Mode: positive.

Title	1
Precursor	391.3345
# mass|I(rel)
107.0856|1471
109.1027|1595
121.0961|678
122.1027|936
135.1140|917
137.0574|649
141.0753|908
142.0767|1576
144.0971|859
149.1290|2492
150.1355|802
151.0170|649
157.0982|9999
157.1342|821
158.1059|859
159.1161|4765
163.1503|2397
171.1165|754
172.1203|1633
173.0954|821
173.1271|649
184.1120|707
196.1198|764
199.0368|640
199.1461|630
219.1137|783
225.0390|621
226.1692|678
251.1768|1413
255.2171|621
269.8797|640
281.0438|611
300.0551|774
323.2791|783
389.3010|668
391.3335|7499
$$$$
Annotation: By mass alone: 121.0961 C4H13N2O2+, 107.0856 C8H11+. Elutes at 502 s.

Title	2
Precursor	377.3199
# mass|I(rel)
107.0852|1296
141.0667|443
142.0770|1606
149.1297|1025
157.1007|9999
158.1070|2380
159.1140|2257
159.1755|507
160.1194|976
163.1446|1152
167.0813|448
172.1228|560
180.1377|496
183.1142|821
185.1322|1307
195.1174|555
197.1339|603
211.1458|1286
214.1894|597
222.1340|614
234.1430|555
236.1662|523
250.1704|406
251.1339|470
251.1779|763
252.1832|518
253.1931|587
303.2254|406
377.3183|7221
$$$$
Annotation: Ion formula C28H41+; adduct and structure open. A better scan would help confirm this. Elutes at 487 s.

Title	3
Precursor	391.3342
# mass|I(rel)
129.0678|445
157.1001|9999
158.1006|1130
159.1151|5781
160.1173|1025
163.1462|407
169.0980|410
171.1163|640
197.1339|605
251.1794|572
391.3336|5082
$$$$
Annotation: Tentative composition C29H43+. Another ion of the same compound would help confirm this. Elutes at 492 s.

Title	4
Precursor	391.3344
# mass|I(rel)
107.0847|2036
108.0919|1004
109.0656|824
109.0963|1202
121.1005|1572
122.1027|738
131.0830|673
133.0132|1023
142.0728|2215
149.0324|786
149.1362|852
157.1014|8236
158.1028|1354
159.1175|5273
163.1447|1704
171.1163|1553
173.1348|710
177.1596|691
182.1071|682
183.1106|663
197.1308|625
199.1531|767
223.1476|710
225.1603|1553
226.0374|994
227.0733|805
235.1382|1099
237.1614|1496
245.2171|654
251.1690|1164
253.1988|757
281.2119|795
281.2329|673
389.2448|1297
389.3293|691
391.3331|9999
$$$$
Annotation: By mass alone: 159.1175 C12H15+, 157.1014 C12H13+. Formula candidates: C24H43N2O2+, score 0.13. Elutes at 501 s.

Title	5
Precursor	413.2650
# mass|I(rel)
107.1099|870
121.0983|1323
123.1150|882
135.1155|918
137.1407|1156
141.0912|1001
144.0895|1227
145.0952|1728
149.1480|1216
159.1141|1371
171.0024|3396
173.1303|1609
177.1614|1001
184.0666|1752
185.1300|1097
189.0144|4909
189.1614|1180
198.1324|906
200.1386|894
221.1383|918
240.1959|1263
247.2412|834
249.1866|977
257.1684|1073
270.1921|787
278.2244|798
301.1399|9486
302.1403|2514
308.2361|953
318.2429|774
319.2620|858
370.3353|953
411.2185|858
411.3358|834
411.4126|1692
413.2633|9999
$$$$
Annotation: Main product ions: 301.1399 C16H22NaO4+, 189.0144 C8H6NaO4+, 141.0912 C8H13O2+. Tentatively Diisooctyl phthalate, CC(C)CCCCCOC(=O)c1ccccc1C(=O)OCCCCCC(C)C or a related isomer (C24H38O4, [M+Na]+). Elutes at 507 s.
Ranked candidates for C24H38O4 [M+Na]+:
  0.34 Diisooctyl phthalate, CC(C)CCCCCOC(=O)c1ccccc1C(=O)OCCCCCC(C)C
  0.20 Dioctyl Phthalate, CCCCCCCCOC(=O)c1ccccc1C(=O)OCCCCCCCC
  0.08 CCCCCCC(C)OC(=O)c1ccccc1C(=O)OC(C)CCCCCC
  0.04 2-hexadecoxycarbonylbenzoic acid, CCCCCCCCCCCCCCCCOC(=O)c1ccccc1C(=O)O
  0.34 something else

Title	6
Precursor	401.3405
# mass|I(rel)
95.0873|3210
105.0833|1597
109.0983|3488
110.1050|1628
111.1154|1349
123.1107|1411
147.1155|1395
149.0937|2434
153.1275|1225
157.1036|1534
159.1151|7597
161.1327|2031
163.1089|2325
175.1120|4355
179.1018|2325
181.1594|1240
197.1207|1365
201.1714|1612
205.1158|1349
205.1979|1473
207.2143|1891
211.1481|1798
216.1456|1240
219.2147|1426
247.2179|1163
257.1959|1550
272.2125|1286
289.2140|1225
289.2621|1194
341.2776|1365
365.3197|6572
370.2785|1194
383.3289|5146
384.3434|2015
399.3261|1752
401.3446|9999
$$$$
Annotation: Neutral losses: H2O to 383.3289, 2 H2O to 365.3197. Fragments: 383.3289 C27H43O+, 365.3197 C27H41+, 211.1481 C16H19+, 181.1594 C12H21O+, 175.1120 C12H15O+, 161.1327 C12H17+. Ion formula C27H45O2+; adduct and structure open. Much of the strong signal is not assigned to this ion. Elutes at 493 s.

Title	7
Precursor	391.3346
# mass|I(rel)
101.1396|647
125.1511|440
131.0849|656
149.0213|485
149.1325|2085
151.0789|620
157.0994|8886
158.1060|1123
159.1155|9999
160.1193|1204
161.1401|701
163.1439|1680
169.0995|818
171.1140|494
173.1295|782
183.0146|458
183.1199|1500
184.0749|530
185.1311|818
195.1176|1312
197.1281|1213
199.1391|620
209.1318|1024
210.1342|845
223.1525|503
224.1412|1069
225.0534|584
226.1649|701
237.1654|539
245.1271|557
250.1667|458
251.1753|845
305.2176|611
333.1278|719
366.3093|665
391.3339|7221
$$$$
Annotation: Tentative composition C29H43+. Another ion of the same compound would help confirm this. Elutes at 503 s.

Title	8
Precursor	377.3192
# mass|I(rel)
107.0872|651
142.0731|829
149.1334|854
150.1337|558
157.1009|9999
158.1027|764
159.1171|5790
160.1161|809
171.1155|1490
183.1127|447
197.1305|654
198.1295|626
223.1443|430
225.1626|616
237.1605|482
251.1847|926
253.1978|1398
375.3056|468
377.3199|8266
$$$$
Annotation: Ion formula C28H41+; adduct and structure open. A better scan would help confirm this. Elutes at 488 s.

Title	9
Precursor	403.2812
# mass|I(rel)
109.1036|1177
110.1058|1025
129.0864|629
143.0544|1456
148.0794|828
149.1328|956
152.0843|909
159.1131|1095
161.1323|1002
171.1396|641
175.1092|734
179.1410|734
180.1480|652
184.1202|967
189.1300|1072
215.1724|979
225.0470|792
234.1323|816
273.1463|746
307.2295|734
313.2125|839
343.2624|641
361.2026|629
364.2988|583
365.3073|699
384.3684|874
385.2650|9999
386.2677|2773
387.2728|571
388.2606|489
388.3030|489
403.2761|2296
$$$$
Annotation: Tentative composition C23H40NaO4+. Elutes at 452 s.

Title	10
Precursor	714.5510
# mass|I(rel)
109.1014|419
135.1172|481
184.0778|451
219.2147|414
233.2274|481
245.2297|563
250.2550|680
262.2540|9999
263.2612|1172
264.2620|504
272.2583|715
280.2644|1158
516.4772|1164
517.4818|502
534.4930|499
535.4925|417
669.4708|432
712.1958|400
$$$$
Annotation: Assigned ions: 516.4772 C34H62NO2+, 280.2644 C18H34NO+, 262.2540 C18H32N+. Tentatively the lipid HexCer 34:2;O3 (C40H75NO9, [M+H]+). Elutes at 521 s.

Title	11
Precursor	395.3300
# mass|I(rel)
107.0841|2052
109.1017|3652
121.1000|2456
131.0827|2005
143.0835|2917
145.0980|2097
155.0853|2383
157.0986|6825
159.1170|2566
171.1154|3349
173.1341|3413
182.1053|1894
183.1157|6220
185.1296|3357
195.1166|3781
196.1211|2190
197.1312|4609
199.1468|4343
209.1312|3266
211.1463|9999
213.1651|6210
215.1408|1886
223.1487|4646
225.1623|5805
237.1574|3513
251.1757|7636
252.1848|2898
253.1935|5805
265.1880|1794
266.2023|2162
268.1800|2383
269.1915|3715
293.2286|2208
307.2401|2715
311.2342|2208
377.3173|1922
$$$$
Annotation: Ion formula C28H43O+; adduct and structure open. Likely class: Steroids and steroid derivatives. Elutes at 489 s.
Ranked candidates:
  0.31 Cerevisterol, CC(C)C(C)C=CC(C)C1CCC2C3=CC(O)C4(O)CC(O)CCC4(C)C3CCC21C as [M+H-2H2O]+
  0.14 ergosta-5,7,22,24(28)-tetraen-3beta-ol, C=C(C=CC(C)C1CCC2C3=CC=C4CC(O)CCC4(C)C3CCC21C)C(C)C as [M+H]+
  0.06 2beta,3beta,12alpha-trihydroxyergosta-7,22-diene, CC(C)C(C)C=CC(C)C1CCC2C3=CCC4CC(O)C(O)CC4(C)C3CC(O)C21C as [M+H-2H2O]+
  0.49 something else

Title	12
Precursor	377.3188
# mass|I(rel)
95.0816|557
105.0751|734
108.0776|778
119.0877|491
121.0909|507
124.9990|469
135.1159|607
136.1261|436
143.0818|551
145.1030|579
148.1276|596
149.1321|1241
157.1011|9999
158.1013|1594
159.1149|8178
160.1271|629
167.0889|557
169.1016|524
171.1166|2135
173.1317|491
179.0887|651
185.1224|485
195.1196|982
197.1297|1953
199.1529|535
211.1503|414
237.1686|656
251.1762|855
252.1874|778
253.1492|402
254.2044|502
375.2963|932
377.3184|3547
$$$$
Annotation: Ion formula C28H41+; adduct and structure open. A better scan would help confirm this. Elutes at 484 s.

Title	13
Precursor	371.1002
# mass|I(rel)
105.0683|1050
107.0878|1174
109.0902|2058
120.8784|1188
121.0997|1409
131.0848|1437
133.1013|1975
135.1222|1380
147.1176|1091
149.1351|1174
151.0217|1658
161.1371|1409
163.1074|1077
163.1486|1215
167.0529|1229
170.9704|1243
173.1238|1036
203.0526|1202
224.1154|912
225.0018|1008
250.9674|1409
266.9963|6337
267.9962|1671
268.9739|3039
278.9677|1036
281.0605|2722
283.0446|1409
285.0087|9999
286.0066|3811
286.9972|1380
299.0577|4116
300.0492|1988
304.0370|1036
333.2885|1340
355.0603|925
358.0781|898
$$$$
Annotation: Reads as siloxane background ion. A better scan would help confirm this. Elutes at 467 s.

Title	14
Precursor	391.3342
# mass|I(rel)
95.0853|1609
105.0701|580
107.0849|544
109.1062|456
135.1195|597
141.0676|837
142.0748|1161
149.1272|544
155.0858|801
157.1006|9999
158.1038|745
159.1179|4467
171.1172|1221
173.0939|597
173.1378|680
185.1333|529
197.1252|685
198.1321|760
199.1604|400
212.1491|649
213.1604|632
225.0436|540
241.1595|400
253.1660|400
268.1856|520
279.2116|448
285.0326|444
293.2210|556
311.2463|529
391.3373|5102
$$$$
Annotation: Tentative composition C29H43+. Another ion of the same compound would help confirm this. Elutes at 488 s.

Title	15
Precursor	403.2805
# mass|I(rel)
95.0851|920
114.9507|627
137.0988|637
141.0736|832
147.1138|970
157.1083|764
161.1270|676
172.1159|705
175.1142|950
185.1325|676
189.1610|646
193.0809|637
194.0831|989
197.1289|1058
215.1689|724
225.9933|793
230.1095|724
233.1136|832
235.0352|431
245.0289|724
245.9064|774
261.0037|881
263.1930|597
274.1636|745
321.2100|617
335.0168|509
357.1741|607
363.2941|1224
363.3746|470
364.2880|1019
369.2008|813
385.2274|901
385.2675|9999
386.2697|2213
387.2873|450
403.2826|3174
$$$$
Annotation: Peaks explained: 233.1136 C12H18NaO3+, 185.1325 C14H17+, 95.0851 C7H11+. Tentative composition C23H40NaO4+. Elutes at 452 s.

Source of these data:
Source: Oculina patagonica
MS platform: maXis
This injection: setting: 20 °C; treatment: coral with the two vibrios in the same membrane; method: C18 reversed phase, ESI positive, maXis Q-TOF; material: coral tissue
Project: Metabolomes from O. patagonica - V. mediterranei - V. coralliilyticus co-cultures
